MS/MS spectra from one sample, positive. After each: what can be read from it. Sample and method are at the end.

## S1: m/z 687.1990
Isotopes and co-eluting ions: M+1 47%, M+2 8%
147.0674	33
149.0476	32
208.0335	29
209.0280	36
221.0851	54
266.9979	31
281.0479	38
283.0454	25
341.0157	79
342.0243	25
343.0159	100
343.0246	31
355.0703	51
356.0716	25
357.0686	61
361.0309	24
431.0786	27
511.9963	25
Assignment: Formula: undetermined. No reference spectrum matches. Elutes at 315 s. Energy setting: 15.

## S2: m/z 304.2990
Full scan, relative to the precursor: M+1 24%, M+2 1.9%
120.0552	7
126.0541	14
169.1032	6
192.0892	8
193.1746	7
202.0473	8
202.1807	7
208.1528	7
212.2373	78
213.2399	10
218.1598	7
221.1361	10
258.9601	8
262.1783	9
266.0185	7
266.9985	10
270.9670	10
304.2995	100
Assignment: Tentatively Benzododecinium, CCCCCCCCCCCC[N+](C)(C)Cc1ccccc1 or a related isomer (C21H38N, [M]+). Elutes at 317 s. Energy setting: 15.

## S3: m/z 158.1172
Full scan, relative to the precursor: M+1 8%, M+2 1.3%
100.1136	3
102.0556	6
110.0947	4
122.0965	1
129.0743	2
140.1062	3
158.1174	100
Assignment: Ion formula C8H16NO2+; adduct and structure open. A better scan would help confirm this. Elutes at 391 s. Energy setting: 15.

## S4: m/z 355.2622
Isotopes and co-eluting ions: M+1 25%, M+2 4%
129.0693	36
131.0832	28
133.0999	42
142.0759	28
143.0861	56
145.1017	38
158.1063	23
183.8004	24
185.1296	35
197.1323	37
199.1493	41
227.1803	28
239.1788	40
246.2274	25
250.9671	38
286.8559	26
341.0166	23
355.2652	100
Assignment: Ion formula probably C24H35O2+. Much of the strong signal is not assigned to this ion. Elutes at 357 s. Energy setting: 15.

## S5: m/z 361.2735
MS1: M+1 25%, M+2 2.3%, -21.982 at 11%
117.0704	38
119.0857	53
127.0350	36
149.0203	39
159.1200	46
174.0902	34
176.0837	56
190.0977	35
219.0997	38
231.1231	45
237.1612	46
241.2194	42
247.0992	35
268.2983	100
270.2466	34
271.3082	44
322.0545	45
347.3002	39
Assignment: Ion formula probably C23H37O3+. A better scan would help confirm this. Much of the strong signal is not assigned to this ion. Elutes at 347 s. Energy setting: 15.

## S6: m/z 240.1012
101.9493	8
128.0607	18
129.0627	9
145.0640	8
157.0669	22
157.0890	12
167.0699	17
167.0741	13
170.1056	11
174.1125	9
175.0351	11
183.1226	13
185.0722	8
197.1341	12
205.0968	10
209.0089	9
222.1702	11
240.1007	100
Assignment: Small ions: 174.1125 C8H16NO3+. Formula: undetermined. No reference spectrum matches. The spectrum may be mixed. Elutes at 332 s. Energy setting: 15.

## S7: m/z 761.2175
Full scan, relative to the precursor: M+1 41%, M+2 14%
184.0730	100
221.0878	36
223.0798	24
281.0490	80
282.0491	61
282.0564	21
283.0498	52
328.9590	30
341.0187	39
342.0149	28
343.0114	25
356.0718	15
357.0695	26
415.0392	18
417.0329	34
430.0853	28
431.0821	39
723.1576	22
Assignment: Reads as siloxane background ion. A better scan would help confirm this. Estimated probability 0.93. Elutes at 352 s. Energy setting: 15.

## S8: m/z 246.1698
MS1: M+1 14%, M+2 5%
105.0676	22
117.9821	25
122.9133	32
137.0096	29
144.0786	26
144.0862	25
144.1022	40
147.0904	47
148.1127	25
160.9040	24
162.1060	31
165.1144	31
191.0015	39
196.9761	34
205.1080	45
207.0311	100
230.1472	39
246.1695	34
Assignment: Ion formula probably C12H24NO4+. A better scan would help confirm this. Much of the strong signal is not assigned to this ion. Elutes at 332 s. Energy setting: 15.

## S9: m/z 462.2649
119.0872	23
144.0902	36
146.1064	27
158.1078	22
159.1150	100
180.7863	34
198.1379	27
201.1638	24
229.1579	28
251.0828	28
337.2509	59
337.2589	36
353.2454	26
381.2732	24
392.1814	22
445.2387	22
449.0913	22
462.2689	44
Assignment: Ion formula probably C26H40NO4S+. A better scan would help confirm this. Much of the strong signal is not assigned to this ion. Elutes at 327 s. Energy setting: 15.

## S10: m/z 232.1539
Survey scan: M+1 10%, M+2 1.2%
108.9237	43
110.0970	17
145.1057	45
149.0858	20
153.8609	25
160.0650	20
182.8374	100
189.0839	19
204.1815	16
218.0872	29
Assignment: Ion formula probably C11H22NO4+. A better scan would help confirm this. Much of the strong signal is not assigned to this ion. Elutes at 394 s. Energy setting: 15.

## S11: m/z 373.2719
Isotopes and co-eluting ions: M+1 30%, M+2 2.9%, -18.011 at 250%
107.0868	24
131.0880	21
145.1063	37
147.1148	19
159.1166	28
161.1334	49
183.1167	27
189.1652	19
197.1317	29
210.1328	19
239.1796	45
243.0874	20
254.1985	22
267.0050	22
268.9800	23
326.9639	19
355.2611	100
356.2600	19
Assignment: Ion formula C24H37O3+; adduct and structure open. Much of the strong signal is not assigned to this ion. Elutes at 340 s. Energy setting: 15.

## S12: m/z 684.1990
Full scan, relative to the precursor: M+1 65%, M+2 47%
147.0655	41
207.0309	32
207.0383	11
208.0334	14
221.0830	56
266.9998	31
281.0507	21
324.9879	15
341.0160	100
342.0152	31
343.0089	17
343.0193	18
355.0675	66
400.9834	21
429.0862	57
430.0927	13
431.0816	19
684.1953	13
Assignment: Small ions: 147.0655 C6H11O4+. Formula: undetermined. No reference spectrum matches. Elutes at 351 s. Energy setting: 15.

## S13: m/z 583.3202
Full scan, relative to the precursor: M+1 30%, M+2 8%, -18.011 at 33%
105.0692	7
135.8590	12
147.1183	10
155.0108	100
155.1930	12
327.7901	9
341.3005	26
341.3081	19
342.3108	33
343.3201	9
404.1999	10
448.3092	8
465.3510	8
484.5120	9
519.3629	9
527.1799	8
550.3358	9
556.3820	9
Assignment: Ion formula probably C27H52O11P+. A better scan would help confirm this. Elutes at 355 s. Energy setting: 15.

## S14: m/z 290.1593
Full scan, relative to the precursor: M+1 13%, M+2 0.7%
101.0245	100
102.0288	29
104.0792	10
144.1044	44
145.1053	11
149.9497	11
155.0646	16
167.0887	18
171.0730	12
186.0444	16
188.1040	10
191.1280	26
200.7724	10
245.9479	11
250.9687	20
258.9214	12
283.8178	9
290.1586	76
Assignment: Ion formula probably C13H24NO6+. A better scan would help confirm this. Elutes at 365 s. Energy setting: 15.

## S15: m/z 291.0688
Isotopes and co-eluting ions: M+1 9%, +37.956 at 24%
118.0637	9	C6H9NNa+
132.0775	10	C4H10N3O2+
133.1001	11
147.0441	12
152.0610	9
159.0271	100
174.1883	12
178.1105	26
178.9865	13
179.9642	17
181.0125	14
182.0551	14
194.1119	18
197.1318	12
199.0358	12	C7H7N2O5+ (loss of C3H5N2Na)
242.8410	10
250.9687	14
289.1465	25
Assignment: [M+Na]+ of C10H12N4O5, probably Inosine, O=c1nc[nH]c2c1ncn2C1OC(CO)C(O)C1O. A better scan would help confirm this. Estimated probability 0.88. Elutes at 392 s. Energy setting: 15.
Candidates for C10H12N4O5 [M+Na]+, with the chance of each: Inosine, O=c1nc[nH]c2c1ncn2C1OC(CO)C(O)C1O 0.88; not listed 0.12

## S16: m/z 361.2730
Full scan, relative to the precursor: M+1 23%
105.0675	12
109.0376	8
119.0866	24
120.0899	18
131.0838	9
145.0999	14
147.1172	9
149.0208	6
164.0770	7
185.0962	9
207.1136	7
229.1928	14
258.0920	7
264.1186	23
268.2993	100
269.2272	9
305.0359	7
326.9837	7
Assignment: Ion formula C23H37O3+; adduct and structure open. A better scan would help confirm this. Much of the strong signal is not assigned to this ion. Elutes at 330 s. Energy setting: 15.

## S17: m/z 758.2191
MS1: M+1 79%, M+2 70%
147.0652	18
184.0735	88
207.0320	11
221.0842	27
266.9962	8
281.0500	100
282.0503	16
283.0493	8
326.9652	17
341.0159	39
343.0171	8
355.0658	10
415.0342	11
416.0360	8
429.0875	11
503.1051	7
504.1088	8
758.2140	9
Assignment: Reads as siloxane background ion. A better scan would help confirm this. Estimated probability 0.93. Elutes at 387 s. Energy setting: 15.

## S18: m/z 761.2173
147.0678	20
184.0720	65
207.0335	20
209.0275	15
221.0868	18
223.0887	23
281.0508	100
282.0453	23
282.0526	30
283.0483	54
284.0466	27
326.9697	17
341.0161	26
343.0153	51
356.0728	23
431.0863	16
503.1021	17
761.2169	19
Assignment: Reads as siloxane background ion. A better scan would help confirm this. Estimated probability 0.93. The spectrum may be mixed. Elutes at 335 s. Energy setting: 15.

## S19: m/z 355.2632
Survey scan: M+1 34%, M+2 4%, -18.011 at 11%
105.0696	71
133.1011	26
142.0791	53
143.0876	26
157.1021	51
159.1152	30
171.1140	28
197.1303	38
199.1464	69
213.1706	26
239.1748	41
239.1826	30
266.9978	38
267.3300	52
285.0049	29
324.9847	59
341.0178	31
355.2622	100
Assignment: Ion formula C24H35O2+; adduct and structure open. A better scan would help confirm this. Much of the strong signal is not assigned to this ion. Elutes at 326 s. Energy setting: 15.

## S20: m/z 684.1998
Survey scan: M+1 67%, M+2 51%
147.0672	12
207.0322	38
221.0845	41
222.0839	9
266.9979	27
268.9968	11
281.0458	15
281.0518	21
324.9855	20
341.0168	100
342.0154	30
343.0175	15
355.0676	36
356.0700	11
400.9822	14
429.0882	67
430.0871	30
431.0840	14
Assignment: Small ions: 147.0672 C7H7N4+. Formula: undetermined. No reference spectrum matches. Elutes at 334 s. Energy setting: 15.

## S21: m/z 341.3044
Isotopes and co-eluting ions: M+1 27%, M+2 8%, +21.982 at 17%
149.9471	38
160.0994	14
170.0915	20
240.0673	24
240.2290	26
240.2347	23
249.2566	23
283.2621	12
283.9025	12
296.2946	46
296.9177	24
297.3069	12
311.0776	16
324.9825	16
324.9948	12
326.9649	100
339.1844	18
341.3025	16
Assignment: Ion formula probably C21H41O3+. Possibly formed in the source. Much of the strong signal is not assigned to this ion. Elutes at 343 s. Energy setting: 15.

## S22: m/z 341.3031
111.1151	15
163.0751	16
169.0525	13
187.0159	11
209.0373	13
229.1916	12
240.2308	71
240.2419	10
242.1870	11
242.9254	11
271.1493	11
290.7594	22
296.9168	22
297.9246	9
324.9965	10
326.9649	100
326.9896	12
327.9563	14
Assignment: Ion formula probably C21H41O3+. Possibly formed in the source. Much of the strong signal is not assigned to this ion. The spectrum may be mixed. Elutes at 327 s. Energy setting: 15.

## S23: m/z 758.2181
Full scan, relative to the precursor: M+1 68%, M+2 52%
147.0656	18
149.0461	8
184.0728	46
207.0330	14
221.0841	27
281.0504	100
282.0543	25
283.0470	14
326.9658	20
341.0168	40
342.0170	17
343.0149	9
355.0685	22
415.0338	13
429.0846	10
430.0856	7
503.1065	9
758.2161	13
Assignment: Small ions: 149.0461 C6H5N4O+, 147.0656 C6H11O4+. Formula: undetermined. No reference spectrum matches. Elutes at 354 s. Energy setting: 15.

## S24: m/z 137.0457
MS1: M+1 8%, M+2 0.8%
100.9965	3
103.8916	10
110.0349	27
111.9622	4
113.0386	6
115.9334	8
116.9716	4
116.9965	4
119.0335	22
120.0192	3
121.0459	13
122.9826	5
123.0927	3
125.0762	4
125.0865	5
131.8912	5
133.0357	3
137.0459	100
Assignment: Ion formula probably C5H5N4O+. Elutes at 399 s. Energy setting: 15.

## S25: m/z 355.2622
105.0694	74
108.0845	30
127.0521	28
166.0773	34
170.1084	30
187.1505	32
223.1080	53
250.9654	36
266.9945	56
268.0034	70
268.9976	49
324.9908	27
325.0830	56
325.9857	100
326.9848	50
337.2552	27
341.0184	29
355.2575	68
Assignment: Formula: undetermined. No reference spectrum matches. The spectrum may be mixed. Elutes at 312 s. Energy setting: 15.

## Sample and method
Acquired on: Waters SYNAPT G2-S
